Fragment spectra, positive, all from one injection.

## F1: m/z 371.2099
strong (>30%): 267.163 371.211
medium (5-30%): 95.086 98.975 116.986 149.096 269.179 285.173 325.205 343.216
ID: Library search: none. Tentative formulas, best first: C17H31N4O3S+ (score 0.09, explains 91%); C19H32ClN2O3+ (score 0.09, explains 96%). Precursor loses CH2O2 to 325.205. Small ions: 149.096 C10H13O+, 95.086 C7H11+. Observed at 6.2 min.

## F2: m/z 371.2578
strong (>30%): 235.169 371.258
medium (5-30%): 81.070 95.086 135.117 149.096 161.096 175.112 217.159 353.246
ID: [M+H]+ of C24H34O3, probably 3-oxochola-4,6-dien-24-oate, CC(CCC(=O)O)C1CCC2C3C=CC4=CC(=O)CCC4(C)C3CCC12C. Likely class: Steroids and steroid derivatives. Observed at 6.3 min.
Ranked candidates for C24H34O3 [M+H]+: 0.88 3-oxochola-4,6-dien-24-oate, CC(CCC(=O)O)C1CCC2C3C=CC4=CC(=O)CCC4(C)C3CCC12C; 0.12 none of these
Peak assignments: 81.070 C6H9+; 95.086 C7H11+; 135.117 C10H15+; 149.096 C10H13O+; 161.096 C11H13O+; 175.112 C12H15O+; 217.159 C15H21O+; 235.169 C15H23O2+; 353.246 C24H33O2+ (loss of H2O); 371.258 precursor

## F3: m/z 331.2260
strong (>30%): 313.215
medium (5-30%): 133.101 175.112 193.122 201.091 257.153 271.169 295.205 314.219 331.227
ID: Tentatively 11-Hydroxy-THC, CCCCCc1cc(O)c2c(c1)OC(C)(C)C1CCC(CO)=CC21 or a related isomer (C21H30O3, [M+H]+). Observed at 6.3 min.
Ranked candidates for C21H30O3 [M+H]+: 0.37 11-Hydroxy-THC, CCCCCc1cc(O)c2c(c1)OC(C)(C)C1CCC(CO)=CC21; 0.18 7-Hydroxycannabidiol, C=C(C)C1CCC(CO)=CC1c1c(O)cc(CCCCC)cc1O; 0.11 8-Hydroxy-delta-9-THC, CCCCCc1cc(O)c2c(c1)OC(C)(C)C1CC(O)C(C)=CC21; 0.09 6beta-hydroxycannabidiol, C=C(C)C1CC(O)C(C)=CC1c1c(O)cc(CCCCC)cc1O; 0.04 CCCCCc1cc(O)c2c(c1)OC(C)(C)C1CC=C(C)C(O)C21; 0.21 none of these
Peak assignments: 133.101 C10H13+; 175.112 C12H15O+; 193.122 C12H17O2+; 201.091 C13H13O2+; 257.153 C17H21O2+ (loss of C4H10O); 271.169 C18H23O2+ (loss of C3H8O); 295.205 C21H27O+ (loss of 2 H2O); 313.215 C21H29O2+ (loss of H2O); 331.227 precursor

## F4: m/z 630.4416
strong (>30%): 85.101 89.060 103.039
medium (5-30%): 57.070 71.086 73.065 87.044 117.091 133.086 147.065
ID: Tentatively CCCCCCCCCCOCCOCCOCCOCCOCCOCCOCCOCCOCCOCC(=O)O or a related isomer (C30H60O12, [M+NH4]+). Likely class: Carboxylic acids and derivatives. Observed at 6.3 min.
Ranked candidates for C30H60O12 [M+NH4]+: 0.69 CCCCCCCCCCOCCOCCOCCOCCOCCOCCOCCOCCOCCOCC(=O)O; 0.31 none of these
Peak assignments: 57.070 C4H9+; 71.086 C5H11+; 73.065 C4H9O+; 85.101 C6H13+; 87.044 C4H7O2+; 89.060 C4H9O2+; 103.039 C4H7O3+; 117.091 C6H13O2+; 133.086 C6H13O3+; 147.065 C6H11O4+

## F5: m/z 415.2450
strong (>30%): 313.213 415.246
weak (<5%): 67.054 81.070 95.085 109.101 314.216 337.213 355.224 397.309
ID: C23H36NaO5+; most likely C23H36O5 as [M+Na]+. No structure assigned. Observed at 6.3 min.
Peak assignments: 67.054 C5H7+; 81.070 C6H9+; 95.085 C7H11+; 109.101 C8H13+; 313.213 C19H30NaO2+; 337.213 C21H30NaO2+ (loss of C2H6O3); 355.224 C21H32NaO3+ (loss of C2H4O2); 415.246 precursor

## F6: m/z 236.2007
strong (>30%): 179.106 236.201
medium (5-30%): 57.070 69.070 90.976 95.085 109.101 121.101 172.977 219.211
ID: Tentative composition C15H26NO+. Observed at 6.3 min.

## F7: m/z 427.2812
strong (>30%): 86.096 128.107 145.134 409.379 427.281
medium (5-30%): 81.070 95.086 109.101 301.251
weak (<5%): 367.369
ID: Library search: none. No confident formula. Small ions: 109.101 C8H13+, 95.086 C7H11+, 86.096 C5H12N+, 81.070 C6H9+. Observed at 6.4 min.

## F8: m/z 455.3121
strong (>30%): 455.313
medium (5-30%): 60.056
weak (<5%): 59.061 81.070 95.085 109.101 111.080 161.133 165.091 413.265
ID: Tentative composition C27H44NaO4+. This ion alone may not settle the call. Observed at 6.4 min.
Peak assignments: 81.070 C6H9+; 95.085 C7H11+; 109.101 C8H13+; 111.080 C7H11O+; 161.133 C12H17+; 165.091 C10H13O2+; 413.265 C24H38NaO4+ (loss of C3H6); 455.313 precursor

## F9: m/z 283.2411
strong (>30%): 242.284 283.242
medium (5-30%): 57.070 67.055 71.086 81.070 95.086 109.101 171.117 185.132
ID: Tentative composition C21H31+. This ion alone may not settle the call. Observed at 6.4 min.
Peak assignments: 57.070 C4H9+; 67.055 C5H7+; 71.086 C5H11+; 81.070 C6H9+; 95.086 C7H11+; 109.101 C8H13+; 171.117 C13H15+; 185.132 C14H17+ (loss of C7H14); 283.242 precursor

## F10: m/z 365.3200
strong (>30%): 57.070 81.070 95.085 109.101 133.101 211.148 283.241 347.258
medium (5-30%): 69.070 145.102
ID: Tentative composition C27H41+. Observed at 6.4 min.
Ranked candidates for C27H44O2 [M+H-2H2O]+: 0.36 alfacalcidol, C=C1C(=CC=C2CCCC3(C)C2CCC3C(C)CCCC(C)C)CC(O)CC1O; 0.08 Calcidiol, C=C1CCC(O)CC1=CC=C1CCCC2(C)C1CCC2C(C)CCCC(C)(C)O; 0.56 none of these
Peak assignments: 57.070 C4H9+; 69.070 C5H9+; 81.070 C6H9+; 95.085 C7H11+; 109.101 C8H13+; 133.101 C10H13+; 145.102 C11H13+; 211.148 C16H19+; 283.241 C21H31+ (loss of C6H10)

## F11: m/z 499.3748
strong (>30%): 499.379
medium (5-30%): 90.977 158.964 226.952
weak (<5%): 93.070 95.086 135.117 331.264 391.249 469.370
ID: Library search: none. No confident formula. Small ions: 135.117 C10H15+, 95.086 C7H11+, 93.070 C7H9+. Observed at 6.4 min.

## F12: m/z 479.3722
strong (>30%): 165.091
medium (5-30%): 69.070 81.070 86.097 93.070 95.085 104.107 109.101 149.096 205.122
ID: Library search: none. No confident formula. Small ions: 109.101 C8H13+, 104.107 C5H14NO+, 95.085 C7H11+, 93.070 C7H9+, 86.097 C5H12N+, 81.070 C6H9+, 69.070 C5H9+. Observed at 6.4 min.

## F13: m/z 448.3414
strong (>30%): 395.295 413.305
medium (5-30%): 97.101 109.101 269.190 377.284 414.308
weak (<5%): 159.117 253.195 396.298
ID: Tentatively CC(CCCC(C)C1CCC2C3C(O)CC4=CC(=O)CCC4(C)C3CCC12C)C(=O)O or a related isomer (C27H42O4, [M+NH4]+). Likely class: Steroids and steroid derivatives. Observed at 6.5 min.
Ranked candidates for C27H42O4 [M+NH4]+: 0.27 CC(CCCC(C)C1CCC2C3C(O)CC4=CC(=O)CCC4(C)C3CCC12C)C(=O)O; 0.73 none of these
Peak assignments: 97.101 C7H13+; 109.101 C8H13+; 159.117 C12H15+; 377.284 C27H37O+ (loss of H9NO3); 395.295 C27H39O2+ (loss of 2 H2O + NH3); 413.305 C27H41O3+ (loss of H2O + NH3)

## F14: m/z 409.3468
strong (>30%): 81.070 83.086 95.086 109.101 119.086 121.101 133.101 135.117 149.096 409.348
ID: Tentative composition C29H45O+. Observed at 6.5 min.
Peak assignments: 81.070 C6H9+; 83.086 C6H11+; 95.086 C7H11+; 109.101 C8H13+; 119.086 C9H11+; 121.101 C9H13+; 133.101 C10H13+; 135.117 C10H15+; 149.096 C10H13O+; 409.348 precursor

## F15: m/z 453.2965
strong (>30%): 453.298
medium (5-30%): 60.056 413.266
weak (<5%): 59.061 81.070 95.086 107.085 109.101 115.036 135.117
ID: Tentatively CC(CCCC(C)C1CCC2C3C(O)CC4=CC(=O)CCC4(C)C3CCC12C)C(=O)O or a related isomer (C27H42O4, [M+Na]+). Likely class: Steroids and steroid derivatives. This ion alone may not settle the call. Observed at 6.5 min.
Peak assignments: 81.070 C6H9+; 95.086 C7H11+; 107.085 C8H11+; 109.101 C8H13+; 115.036 C3H8NaO3+; 135.117 C10H15+; 413.266 C24H38NaO4+ (loss of C3H4); 453.298 precursor

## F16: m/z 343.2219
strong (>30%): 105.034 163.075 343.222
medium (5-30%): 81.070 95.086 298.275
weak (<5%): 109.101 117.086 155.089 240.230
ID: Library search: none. Tentative formulas, best first: C17H31N2O5+ (score 0.49, explains 63%). Small ions: 95.086 C7H11+, 81.070 C6H9+. Observed at 6.5 min.

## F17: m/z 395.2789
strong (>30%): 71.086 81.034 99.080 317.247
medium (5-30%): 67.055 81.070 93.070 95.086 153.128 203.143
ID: C23H39O5+; most likely C23H38O5 as [M+H]+. No structure assigned. This ion alone may not settle the call. Observed at 6.5 min.
Peak assignments: 67.055 C5H7+; 71.086 C5H11+; 81.034 C5H5O+; 81.070 C6H9+; 93.070 C7H9+; 95.086 C7H11+; 99.080 C6H11O+; 153.128 C10H17O+; 203.143 C14H19O+; 317.247 C21H33O2+ (loss of C2H6O3)

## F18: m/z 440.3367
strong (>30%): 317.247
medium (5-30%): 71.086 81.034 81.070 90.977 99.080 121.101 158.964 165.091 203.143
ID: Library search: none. No confident formula. Small ions: 121.101 C9H13+, 81.070 C6H9+, 81.034 C5H5O+, 71.086 C5H11+. Observed at 6.6 min.

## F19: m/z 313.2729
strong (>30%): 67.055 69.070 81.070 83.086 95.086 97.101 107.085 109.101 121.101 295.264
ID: C19H37O3+; most likely C19H36O3 as [M+H]+. No structure assigned. Likely class: Fatty Acyls. Observed at 6.6 min.
Peak assignments: 67.055 C5H7+; 69.070 C5H9+; 81.070 C6H9+; 83.086 C6H11+; 95.086 C7H11+; 97.101 C7H13+; 107.085 C8H11+; 109.101 C8H13+; 121.101 C9H13+; 295.264 C19H35O2+ (loss of H2O)

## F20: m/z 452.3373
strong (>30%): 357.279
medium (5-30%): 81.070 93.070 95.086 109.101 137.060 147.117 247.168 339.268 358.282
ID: Tentatively CC(=O)OC1CC2CC(O)CCC2(C)C2CCC3(C)C(C(C)CCC(=O)O)CCC3C12 or a related isomer (C26H42O5, [M+NH4]+). Likely class: Steroids and steroid derivatives. Observed at 6.6 min.
Ranked candidates for C26H42O5 [M+NH4]+: 0.09 CC(=O)OC1CC2CC(O)CCC2(C)C2CCC3(C)C(C(C)CCC(=O)O)CCC3C12; 0.05 CC(=O)OC1CCC2(C)C3CCC4(C)C(C(C)CCC(=O)O)CCC4C3CCC2(O)C1; 0.04 CC(=O)OC1CCC2(C)C(C1)CC(O)C1C2CCC2(C)C(C(C)CCC(=O)O)CCC12; 0.03 CC(=O)OC1CCC2(C)C(C1)C(O)CC1C3CCC(C(C)CCC(=O)O)C3(C)CCC12 (in silico); 0.79 none of these
Peak assignments: 81.070 C6H9+; 93.070 C7H9+; 95.086 C7H11+; 109.101 C8H13+; 137.060 C8H9O2+; 147.117 C11H15+; 247.168 C16H23O2+; 339.268 C24H35O+; 357.279 C24H37O2+ (loss of C2H9NO3)

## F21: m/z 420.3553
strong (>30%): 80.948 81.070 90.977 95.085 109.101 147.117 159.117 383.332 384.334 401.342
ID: Tentative composition C27H47O3+. The selected precursor is its M+1 isotope peak. Observed at 6.6 min.

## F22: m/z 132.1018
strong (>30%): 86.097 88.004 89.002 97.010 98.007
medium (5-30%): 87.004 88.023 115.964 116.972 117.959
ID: Ion formula C6H14NO2+; adduct and structure open. Much of the strong signal is not assigned to this ion. Observed at 6.6 min.

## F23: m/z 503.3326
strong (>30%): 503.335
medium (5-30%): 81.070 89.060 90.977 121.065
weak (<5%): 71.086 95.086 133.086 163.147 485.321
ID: Tentative composition C28H48NaO6+. This ion alone may not settle the call. Observed at 6.6 min.
Peak assignments: 71.086 C5H11+; 81.070 C6H9+; 95.086 C7H11+; 121.065 C8H9O+; 485.321 C28H46NaO5+ (loss of H2O); 503.335 precursor

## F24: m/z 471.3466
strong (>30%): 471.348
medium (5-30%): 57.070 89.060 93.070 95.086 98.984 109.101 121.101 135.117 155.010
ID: Ion formula C30H47O4+; adduct and structure open. Observed at 6.6 min.
Peak assignments: 57.070 C4H9+; 93.070 C7H9+; 95.086 C7H11+; 109.101 C8H13+; 121.101 C9H13+; 135.117 C10H15+; 471.348 precursor

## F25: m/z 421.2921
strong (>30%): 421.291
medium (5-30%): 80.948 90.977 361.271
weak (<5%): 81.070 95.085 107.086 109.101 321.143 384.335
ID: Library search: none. No confident formula. Precursor loses C2H4O2 to 361.271. Small ions: 109.101 C8H13+, 107.086 C8H11+, 95.085 C7H11+, 81.070 C6H9+. Observed at 6.6 min.

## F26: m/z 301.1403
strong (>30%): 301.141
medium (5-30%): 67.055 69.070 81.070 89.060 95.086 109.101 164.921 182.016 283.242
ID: Tentative composition C16H22NaO4+. Observed at 6.6 min.
Peak assignments: 67.055 C5H7+; 69.070 C5H9+; 81.070 C6H9+; 95.086 C7H11+; 109.101 C8H13+; 301.141 precursor

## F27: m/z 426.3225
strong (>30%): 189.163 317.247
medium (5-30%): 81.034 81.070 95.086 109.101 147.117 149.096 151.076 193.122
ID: Tentative composition C24H44NO5+. Observed at 6.6 min.
Peak assignments: 81.034 C5H5O+; 81.070 C6H9+; 95.086 C7H11+; 109.101 C8H13+; 147.117 C11H15+; 149.096 C10H13O+; 151.076 C9H11O2+; 189.163 C14H21+; 193.122 C12H17O2+; 317.247 C21H33O2+

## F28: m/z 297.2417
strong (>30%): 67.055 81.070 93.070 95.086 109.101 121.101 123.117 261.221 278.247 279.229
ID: Tentatively the lipid FA 18:2;O (C18H32O3, [M+H]+). Observed at 6.7 min.
Peak assignments: 67.055 C5H7+; 81.070 C6H9+; 93.070 C7H9+; 95.086 C7H11+; 109.101 C8H13+; 121.101 C9H13+; 123.117 C9H15+; 261.221 C18H29O+ (loss of 2 H2O)

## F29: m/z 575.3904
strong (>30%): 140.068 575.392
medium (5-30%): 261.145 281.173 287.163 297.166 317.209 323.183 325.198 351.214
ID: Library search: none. No confident formula. Observed at 6.7 min.

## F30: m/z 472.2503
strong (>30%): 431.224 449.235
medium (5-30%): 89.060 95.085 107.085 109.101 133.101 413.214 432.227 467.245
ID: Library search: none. No confident formula. Small ions: 133.101 C10H13+, 109.101 C8H13+, 107.085 C8H11+, 95.085 C7H11+, 89.060 C4H9O2+. Observed at 6.7 min.

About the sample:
Species: Homo sapiens
Acquired on: Q Exactive
Study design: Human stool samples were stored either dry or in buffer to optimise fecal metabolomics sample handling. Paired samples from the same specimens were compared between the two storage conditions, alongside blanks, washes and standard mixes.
Preparation in this study: Fecal samples (200 mg in 1 ml) extracted and analysed by C18 reversed-phase UHPLC on a Thermo Q Exactive in positive mode.
Method: C18 RP UHPLC positive, Q Exactive
Material: stool
Treatment: stored dry (no buffer)
Project: Neurogerm Core buffer-stored samples.
